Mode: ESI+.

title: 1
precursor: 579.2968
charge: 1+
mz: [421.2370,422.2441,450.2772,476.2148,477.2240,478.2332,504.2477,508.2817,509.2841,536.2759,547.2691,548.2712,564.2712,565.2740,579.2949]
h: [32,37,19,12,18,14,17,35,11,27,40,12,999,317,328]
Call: C35H39N4O4+; most likely C35H38N4O4 as [M+H]+. No structure assigned. Retention 692 s.
Peaks:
  564.2712 C34H36N4O4+•
  579.2949 precursor
Candidates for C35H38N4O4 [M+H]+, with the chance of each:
  14% CCC1=C(C)C2=NC1=CC1=C(C)C3=C(O)CC(=C4NC(=C(C)C5=NC(=C2)C(C(C)=O)=C5C)C(C)C4CCC(=O)OC)C3=N1
  9% CCC(O)=C1C2=NC(=C1C)C=C1NC(=C3CC(=O)C4=C(C)C(=CC5=NC(=C2)C(C)=C5CC)N=C34)C(CCC(=O)OC)C1C
  77% not listed

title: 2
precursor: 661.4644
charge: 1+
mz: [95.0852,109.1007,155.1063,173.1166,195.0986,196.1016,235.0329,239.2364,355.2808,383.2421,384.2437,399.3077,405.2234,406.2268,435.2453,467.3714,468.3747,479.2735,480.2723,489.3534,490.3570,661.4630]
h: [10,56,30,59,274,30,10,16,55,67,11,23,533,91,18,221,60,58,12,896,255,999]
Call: Tentative composition C37H66NaO8+. Retention 700 s.
Peaks:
  109.1007 C8H13+
  173.1166 C9H17O3+
  195.0986 C9H16NaO3+
  355.2808 C19H40NaO4+
  383.2421 C21H35O6+
  405.2234 C21H34NaO6+
  467.3714 C28H51O5+ loss of C9H15NaO3
  489.3534 C28H50NaO5+ loss of C9H16O3
  661.4630 precursor

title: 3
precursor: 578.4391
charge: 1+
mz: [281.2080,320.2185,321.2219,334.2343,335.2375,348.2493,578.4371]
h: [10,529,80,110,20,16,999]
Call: Tentative composition C32H61NNaO6+. Retention 708 s.
Peaks:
  320.2185 C17H31NNaO3+
  334.2343 C18H33NNaO3+
  578.4371 precursor

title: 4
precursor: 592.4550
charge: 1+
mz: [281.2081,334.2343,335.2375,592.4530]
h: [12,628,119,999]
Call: C33H63NNaO6+; most likely C33H63NO6 as [M+Na]+. No structure assigned. Class: Carboxylic acids and derivatives. Retention 721 s.
Peaks:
  334.2343 C18H33NNaO3+
  592.4530 precursor
Candidates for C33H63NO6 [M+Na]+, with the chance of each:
  12% CC(C)CCCCCCCCCCC(CC(=O)NCC(=O)O)OC(=O)CC(O)CCCCCCCCCC(C)C (in silico)
  5% COC(=O)CNC(=O)CC(CCCCCCCCCC(C)C)OC(=O)CC(O)CCCCCCCCCC(C)C (in silico)
  83% not listed

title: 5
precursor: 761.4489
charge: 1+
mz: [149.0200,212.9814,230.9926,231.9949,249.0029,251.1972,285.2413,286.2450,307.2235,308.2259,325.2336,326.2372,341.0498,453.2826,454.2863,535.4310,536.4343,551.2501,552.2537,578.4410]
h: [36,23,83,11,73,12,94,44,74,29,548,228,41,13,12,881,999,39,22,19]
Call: A weak lead: SQDG 28:0, C37H70O12S, [M+Na]+. Retention 730 s.
Peaks:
  230.9926 C6H8NaO6S+
  249.0029 C6H10NaO7S+
  285.2413 C17H33O3+
  307.2235 C17H32NaO3+
  325.2336 C17H34NaO4+
  535.4310 C31H60NaO5+

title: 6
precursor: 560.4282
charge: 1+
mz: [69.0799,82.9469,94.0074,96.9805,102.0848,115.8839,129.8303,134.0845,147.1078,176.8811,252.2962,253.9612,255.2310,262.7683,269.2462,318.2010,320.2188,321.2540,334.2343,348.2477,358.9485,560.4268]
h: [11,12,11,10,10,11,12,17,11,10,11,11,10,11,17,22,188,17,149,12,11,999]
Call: C32H59NNaO5+; most likely C32H59NO5 as [M+Na]+. No structure assigned. This scan alone may not settle the call. Retention 738 s.
Peaks:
  255.2310 C16H31O2+
  269.2462 C17H33O2+
  320.2188 C17H31NNaO3+
  334.2343 C18H33NNaO3+
  560.4268 precursor
Candidates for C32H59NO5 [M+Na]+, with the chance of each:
  20% 2-[8-[(Z)-tetradec-9-enoyl]oxyhexadecanoylamino]acetic acid, CCCCC=CCCCCCCCC(=O)OC(CCCCCCCC)CCCCCCC(=O)NCC(=O)O
  4% CC(C)CCCCCCC=CCCC(=O)OC(CCCCCCCCCCC(C)C)CC(=O)NCC(=O)O (in silico)
  76% not listed

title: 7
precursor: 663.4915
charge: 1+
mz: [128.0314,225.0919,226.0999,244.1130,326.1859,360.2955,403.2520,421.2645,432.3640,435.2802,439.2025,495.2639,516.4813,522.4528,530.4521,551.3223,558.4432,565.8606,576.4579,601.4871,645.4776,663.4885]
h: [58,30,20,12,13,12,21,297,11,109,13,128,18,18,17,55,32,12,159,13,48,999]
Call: [M+Na]+ of C36H68N2O7; a weak lead is Topostin D (D640), CCCCCCCCCCCCCC(CC(=O)NCC(=O)NC(CO)C(=O)O)OC(=O)CCCCCCCCCCCC(C)C or something close to it. Class: Carboxylic acids and derivatives. Retention 747 s.
Peaks:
  128.0314 C3H7NNaO3+
  421.2645 C21H38N2NaO5+
  435.2802 C22H40N2NaO5+
  530.4521 C32H61NNaO3+ loss of C4H7NO4
  601.4871 C35H66N2NaO4+ loss of CH2O3
  645.4776 C36H66N2NaO6+ loss of H2O
  663.4885 precursor
Candidates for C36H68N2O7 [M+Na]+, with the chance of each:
  30% CC(C)CCCCCCCCCCCC(=O)OC(CCCCCCCCCCC(C)C)CC(=O)NCC(=O)NC(CO)C(=O)O
  7% Topostin D (D640), CCCCCCCCCCCCCC(CC(=O)NCC(=O)NC(CO)C(=O)O)OC(=O)CCCCCCCCCCCC(C)C
  5% NAGlySer 15:0/16:0, CCCCCCCCCCCCCCC(=O)OC(CCCCCCCC)CCCCCCC(=O)NCC(=O)NC(CO)C(=O)O
  4% CC(C)CCCCCCCCCCCC(CC(=O)NCC(=O)NC(CO)C(=O)O)OC(=O)CCCCCCCCCCC(C)C (in silico)
  54% not listed

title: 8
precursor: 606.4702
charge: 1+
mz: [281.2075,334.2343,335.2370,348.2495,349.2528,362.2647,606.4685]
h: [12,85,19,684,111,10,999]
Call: Tentative composition C34H65NNaO6+. Retention 748 s.
Peaks:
  334.2343 C18H33NNaO3+
  348.2495 C19H35NNaO3+
  606.4685 precursor

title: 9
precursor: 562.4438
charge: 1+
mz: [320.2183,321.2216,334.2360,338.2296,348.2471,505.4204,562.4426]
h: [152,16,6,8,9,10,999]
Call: C32H61NNaO5+; most likely C32H61NO5 as [M+Na]+. No structure assigned. Class: Carboxylic acids and derivatives. Retention 748 s.
Peaks:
  320.2183 C17H31NNaO3+
  338.2296 C17H33NNaO4+
  505.4204 C30H58NaO4+ loss of C2H3NO
  562.4426 precursor
Candidates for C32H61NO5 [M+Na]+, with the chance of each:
  30% CC(C)CCCCCCCCCCCC(=O)OC(CCCCCCCCCC(C)C)CC(=O)NCC(=O)O
  8% 2-(8-pentadecanoyloxypentadecanoylamino)acetic acid, CCCCCCCCCCCCCCC(=O)OC(CCCCCCC)CCCCCCC(=O)NCC(=O)O
  4% CCCCCCCCCCCCC(CC(=O)NCC(=O)O)OC(=O)CCCCCCCCCCCC(C)C (in silico)
  3% CC(C)CCCCCCCCCCC(=O)OC(CCCCCCCCCCC(C)C)CC(=O)NCC(=O)O
  55% not listed

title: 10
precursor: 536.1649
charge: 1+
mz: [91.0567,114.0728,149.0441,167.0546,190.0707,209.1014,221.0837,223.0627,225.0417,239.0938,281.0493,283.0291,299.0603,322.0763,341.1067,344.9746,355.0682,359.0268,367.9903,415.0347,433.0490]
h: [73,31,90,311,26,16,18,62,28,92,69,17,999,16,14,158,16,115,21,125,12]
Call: Likely siloxane background ion. Retention 758 s.

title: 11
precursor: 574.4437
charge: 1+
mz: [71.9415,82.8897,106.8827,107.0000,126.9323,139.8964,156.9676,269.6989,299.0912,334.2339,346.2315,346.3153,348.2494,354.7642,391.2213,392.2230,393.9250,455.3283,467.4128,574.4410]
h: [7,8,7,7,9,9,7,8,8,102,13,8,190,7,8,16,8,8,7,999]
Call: C33H61NNaO5+; most likely C33H61NO5 as [M+Na]+. No structure assigned. Class: Carboxylic acids and derivatives. This scan alone may not settle the call. Retention 761 s.
Peaks:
  334.2339 C18H33NNaO3+
  348.2494 C19H35NNaO3+
  574.4410 precursor
Candidates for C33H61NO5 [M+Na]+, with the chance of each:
  21% CC(C)CCCCCCCC=CCCC(=O)OC(CCCCCCCCCCC(C)C)CC(=O)NCC(=O)O
  12% 2-[8-[(Z)-pentadec-9-enoyl]oxyhexadecanoylamino]acetic acid, CCCCCC=CCCCCCCCC(=O)OC(CCCCCCCC)CCCCCCC(=O)NCC(=O)O
  67% not listed

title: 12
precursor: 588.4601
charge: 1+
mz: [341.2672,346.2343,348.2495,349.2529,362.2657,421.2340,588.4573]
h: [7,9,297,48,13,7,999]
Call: C34H63NNaO5+; most likely C34H63NO5 as [M+Na]+. No structure assigned. Class: Carboxylic acids and derivatives. Retention 778 s.
Peaks:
  348.2495 C19H35NNaO3+
  362.2657 C20H37NNaO3+
  588.4573 precursor
Candidates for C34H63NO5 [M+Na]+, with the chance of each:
  30% CC(C)CCCCCCCC=CCCC(=O)OC(CCCCCCCCCCCC(C)C)CC(=O)NCC(=O)O
  14% CCCCCC=CCCCCCCCC(=O)OC(CCCCCCCC)CCCCCCCC(=O)NCC(=O)O
  3% 2-[9-[(Z)-tetradec-9-enoyl]oxyoctadecanoylamino]acetic acid, CCCCC=CCCCCCCCC(=O)OC(CCCCCCCCC)CCCCCCCC(=O)NCC(=O)O
  53% not listed

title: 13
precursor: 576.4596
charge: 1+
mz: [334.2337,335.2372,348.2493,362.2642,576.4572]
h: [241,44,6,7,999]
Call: Likely NAGly 15:0/16:0, CCCCCCCCCCCCCCC(=O)OC(CCCCCCCC)CCCCCCC(=O)NCC(=O)O or a close isomer (C33H63NO5, [M+Na]+). Class: Carboxylic acids and derivatives. Retention 786 s.
Peaks:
  334.2337 C18H33NNaO3+
  576.4572 precursor
Candidates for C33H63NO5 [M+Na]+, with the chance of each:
  29% Topostin B-553, CCCCCCCCCCCCCC(CC(=O)NCC(=O)O)OC(=O)CCCCCCCCCCCC(C)C
  26% NAGly 15:0/16:0, CCCCCCCCCCCCCCC(=O)OC(CCCCCCCC)CCCCCCC(=O)NCC(=O)O
  8% CC(C)CCCCCCCCCCCC(=O)OC(CCCCCCCCCCC(C)C)CC(=O)NCC(=O)O
  5% CC(C)CCCCCCCCCCCC(CC(=O)NCC(=O)O)OC(=O)CCCCCCCCCCC(C)C
  32% not listed

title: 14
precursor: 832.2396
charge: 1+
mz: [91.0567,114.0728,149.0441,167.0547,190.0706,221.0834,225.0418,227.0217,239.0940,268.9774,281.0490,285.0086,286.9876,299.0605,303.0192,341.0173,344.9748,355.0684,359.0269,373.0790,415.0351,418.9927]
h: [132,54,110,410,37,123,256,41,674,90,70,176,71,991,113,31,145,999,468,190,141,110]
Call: Likely siloxane background ion. Retention 803 s.

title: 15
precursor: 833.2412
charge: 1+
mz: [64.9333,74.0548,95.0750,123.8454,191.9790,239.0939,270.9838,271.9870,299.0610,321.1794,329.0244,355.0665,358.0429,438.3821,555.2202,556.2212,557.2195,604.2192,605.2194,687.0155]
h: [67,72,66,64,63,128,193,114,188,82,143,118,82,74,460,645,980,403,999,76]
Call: Likely siloxane background ion. This scan alone may not settle the call. Retention 817 s.

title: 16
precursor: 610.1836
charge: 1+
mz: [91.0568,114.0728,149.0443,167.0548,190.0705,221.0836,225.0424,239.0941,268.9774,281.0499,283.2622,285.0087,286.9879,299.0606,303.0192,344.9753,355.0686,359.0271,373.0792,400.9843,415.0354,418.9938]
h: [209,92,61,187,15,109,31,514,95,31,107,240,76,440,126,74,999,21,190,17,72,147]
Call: Likely siloxane background ion. Retention 820 s.

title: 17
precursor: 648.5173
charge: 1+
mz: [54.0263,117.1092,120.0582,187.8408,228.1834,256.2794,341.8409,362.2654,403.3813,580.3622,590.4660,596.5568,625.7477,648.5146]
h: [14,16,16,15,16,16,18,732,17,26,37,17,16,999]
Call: C37H71NNaO6+; most likely C37H71NO6 as [M+Na]+. No structure assigned. Class: Carboxylic acids and derivatives. Another ion of the same compound would help confirm this. Retention 831 s.
Peaks:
  362.2654 C20H37NNaO3+
  648.5146 precursor

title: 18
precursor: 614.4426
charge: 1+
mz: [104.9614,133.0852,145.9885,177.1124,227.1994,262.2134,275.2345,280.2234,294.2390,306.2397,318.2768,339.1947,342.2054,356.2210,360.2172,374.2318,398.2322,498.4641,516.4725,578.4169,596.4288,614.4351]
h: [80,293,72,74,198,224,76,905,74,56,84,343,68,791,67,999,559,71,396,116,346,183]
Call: Tentative composition C32H65NNaO6S+. Retention 832 s.
Peaks:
  104.9614 H2NaO3S+
  145.9885 C2H5NNaO3S+
  227.1994 C14H27O2+
  262.2134 C15H29NNaO+
  280.2234 C15H31NNaO2+
  294.2390 C16H33NNaO2+
  306.2397 C17H33NNaO2+
  318.2768 C21H36NO+
  339.1947 C17H32NaO3S+
  342.2054 C16H33NNaO3S+
  356.2210 C17H35NNaO3S+
  360.2172 C16H35NNaO4S+
  374.2318 C17H37NNaO4S+
  398.2322 C19H37NNaO4S+
  516.4725 C32H63NNaO2+ loss of H2O4S
  596.4288 C32H63NNaO5S+ loss of H2O
  614.4351 precursor
Candidates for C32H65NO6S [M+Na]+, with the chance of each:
  19% CC(C)CCCCCCCCCCCC(O)C(CS(=O)(=O)O)NC(=O)C(O)CCCCCCCCCCC(C)C
  81% not listed

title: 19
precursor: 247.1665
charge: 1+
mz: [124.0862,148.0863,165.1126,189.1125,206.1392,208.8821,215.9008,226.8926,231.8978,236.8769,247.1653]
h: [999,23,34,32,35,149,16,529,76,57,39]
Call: Likely inorganic or metal-containing ion. This scan alone may not settle the call. Retention 837 s.

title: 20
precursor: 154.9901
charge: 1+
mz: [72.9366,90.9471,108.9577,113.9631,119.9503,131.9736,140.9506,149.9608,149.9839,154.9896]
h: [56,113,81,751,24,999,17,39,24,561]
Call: Likely inorganic or metal-containing ion. Retention 839 s.

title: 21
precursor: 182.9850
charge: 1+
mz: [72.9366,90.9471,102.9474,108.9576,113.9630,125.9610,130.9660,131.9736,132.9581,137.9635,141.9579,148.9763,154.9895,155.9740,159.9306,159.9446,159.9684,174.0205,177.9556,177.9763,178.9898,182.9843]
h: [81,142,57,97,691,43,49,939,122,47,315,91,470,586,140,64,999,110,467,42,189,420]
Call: Likely inorganic or metal-containing ion. Retention 839 s.

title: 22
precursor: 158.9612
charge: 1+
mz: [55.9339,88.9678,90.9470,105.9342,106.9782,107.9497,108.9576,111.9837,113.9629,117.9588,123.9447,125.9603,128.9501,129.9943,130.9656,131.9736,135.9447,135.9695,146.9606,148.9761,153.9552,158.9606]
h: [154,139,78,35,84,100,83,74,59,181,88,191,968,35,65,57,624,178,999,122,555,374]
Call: Likely inorganic or metal-containing ion. Retention 841 s.

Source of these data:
Source given for the study: environmental samples
MS platform: LTQ Orbitrap Elite
This injection: method: LC-MS/MS positive mode, LTQ Orbitrap Elite; latitude and longitude as deposited: 32.63 N, 117.14 W; material: seawater or river water; extract: PPL solid-phase extraction; setting: surf zone
Study: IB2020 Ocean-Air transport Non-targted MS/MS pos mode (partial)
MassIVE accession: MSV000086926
